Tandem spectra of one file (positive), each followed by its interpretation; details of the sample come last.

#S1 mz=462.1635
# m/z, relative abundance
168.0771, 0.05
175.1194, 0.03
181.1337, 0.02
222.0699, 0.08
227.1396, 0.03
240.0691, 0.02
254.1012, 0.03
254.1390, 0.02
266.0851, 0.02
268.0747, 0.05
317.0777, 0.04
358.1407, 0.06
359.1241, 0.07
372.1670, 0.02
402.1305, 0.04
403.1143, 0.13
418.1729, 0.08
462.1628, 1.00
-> Candidate ion formulas, none certain: C23H25N3NaO6+ (96% of fragment height). Precursor loses CO2 to 418.1729. It comes off at 2.3 min.

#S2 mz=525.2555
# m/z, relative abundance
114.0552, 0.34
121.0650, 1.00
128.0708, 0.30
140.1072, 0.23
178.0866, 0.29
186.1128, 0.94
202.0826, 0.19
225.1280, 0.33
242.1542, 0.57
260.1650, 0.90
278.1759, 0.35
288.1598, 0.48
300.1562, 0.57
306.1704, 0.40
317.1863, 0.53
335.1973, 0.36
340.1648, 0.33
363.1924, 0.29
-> Candidate ion formulas, none certain: C24H37N4O9+ (100% of fragment height). Fragments with one fitting formula: 140.1072 C8H14NO+, 128.0708 C6H10NO2+, 121.0650 C8H9O+, 114.0552 C5H8NO2+. It comes off at 2.4 min.

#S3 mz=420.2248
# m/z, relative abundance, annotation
112.0871, 0.07, C5H10N3+
120.0658, 0.02, C4H10NO3+
140.0820, 0.02, C6H10N3O+
157.1087, 0.14, C6H13N4O+
158.0927, 0.07, C6H12N3O2+
175.1193, 0.42, C6H15N4O2+
218.1180, 0.05, C13H16NO2+
264.1235, 0.21, C14H18NO4+
277.1550, 0.03, C15H21N2O3+
343.1656, 0.04, C19H23N2O4+ (loss of CH7N3O)
359.2084, 0.03, C19H27N4O3+ (loss of CH3NO2)
361.1764, 0.12, C19H25N2O5+ (loss of CH5N3)
385.1982, 0.02, 
386.1714, 0.04, 
387.1557, 0.02, 
402.2143, 0.10, C20H28N5O4+ (loss of H2O)
403.1975, 0.18, C20H27N4O5+ (loss of NH3)
420.2251, 1.00, C20H30N5O5+ precursor
-> Likely formula C20H29N5O5 ([M+H]+, ion C20H30N5O5+). Class: Carboxylic acids and derivatives. It comes off at 2.4 min.

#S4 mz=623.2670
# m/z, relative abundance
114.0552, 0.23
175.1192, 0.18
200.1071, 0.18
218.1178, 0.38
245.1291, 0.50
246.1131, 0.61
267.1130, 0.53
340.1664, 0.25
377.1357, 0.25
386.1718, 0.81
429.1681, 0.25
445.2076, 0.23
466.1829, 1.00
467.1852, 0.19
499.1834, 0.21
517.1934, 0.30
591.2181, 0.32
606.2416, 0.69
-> Precursor loses NH3 to 606.2416. Fragments with one fitting formula: 114.0552 C5H8NO2+. It comes off at 2.4 min.

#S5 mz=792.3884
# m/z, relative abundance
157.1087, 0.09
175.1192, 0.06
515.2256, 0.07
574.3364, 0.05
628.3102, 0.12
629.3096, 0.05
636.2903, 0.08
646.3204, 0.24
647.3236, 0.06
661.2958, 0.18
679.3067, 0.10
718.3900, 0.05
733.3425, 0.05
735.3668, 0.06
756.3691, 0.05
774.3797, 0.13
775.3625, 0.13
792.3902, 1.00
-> Precursor loses NH3 to 775.3625, H2O to 774.3797, 2 H2O to 756.3691, C2H2O3 to 718.3900. It comes off at 2.5 min.

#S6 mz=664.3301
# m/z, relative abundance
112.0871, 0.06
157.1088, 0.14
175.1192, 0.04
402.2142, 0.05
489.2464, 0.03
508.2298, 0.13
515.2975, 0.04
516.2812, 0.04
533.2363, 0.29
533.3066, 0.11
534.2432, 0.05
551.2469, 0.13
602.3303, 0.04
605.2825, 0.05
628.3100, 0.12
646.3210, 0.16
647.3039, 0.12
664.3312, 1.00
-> Precursor loses NH3 to 647.3039, H2O to 646.3210, 2 H2O to 628.3100. It comes off at 2.5 min.

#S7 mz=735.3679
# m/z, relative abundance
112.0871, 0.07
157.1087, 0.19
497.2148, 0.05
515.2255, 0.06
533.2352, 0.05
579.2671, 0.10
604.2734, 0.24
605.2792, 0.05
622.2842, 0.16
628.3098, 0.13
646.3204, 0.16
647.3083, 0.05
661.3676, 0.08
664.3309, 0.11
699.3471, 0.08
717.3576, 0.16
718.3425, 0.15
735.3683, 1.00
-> Precursor loses NH3 to 718.3425, H2O to 717.3576, 2 H2O to 699.3471, C2H2O3 to 661.3676. It comes off at 2.5 min.

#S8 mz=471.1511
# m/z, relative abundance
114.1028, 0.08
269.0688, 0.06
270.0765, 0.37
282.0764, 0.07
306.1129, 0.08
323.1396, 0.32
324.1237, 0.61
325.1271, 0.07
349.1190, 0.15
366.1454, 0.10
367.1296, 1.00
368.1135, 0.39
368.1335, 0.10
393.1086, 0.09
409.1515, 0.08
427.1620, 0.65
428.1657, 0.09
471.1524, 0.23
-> Candidate ion formulas, none certain: C22H23N4O8+ (96% of fragment height). Precursor loses CO2 to 427.1620. It comes off at 2.5 min.

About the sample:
Organism: Streptomyces sp.
Acquired on: Q Exactive
Extract: methanol
Method: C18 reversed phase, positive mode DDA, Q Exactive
Medium: ISP-2 agar
Material: culture extract
Time: 14 days
Project: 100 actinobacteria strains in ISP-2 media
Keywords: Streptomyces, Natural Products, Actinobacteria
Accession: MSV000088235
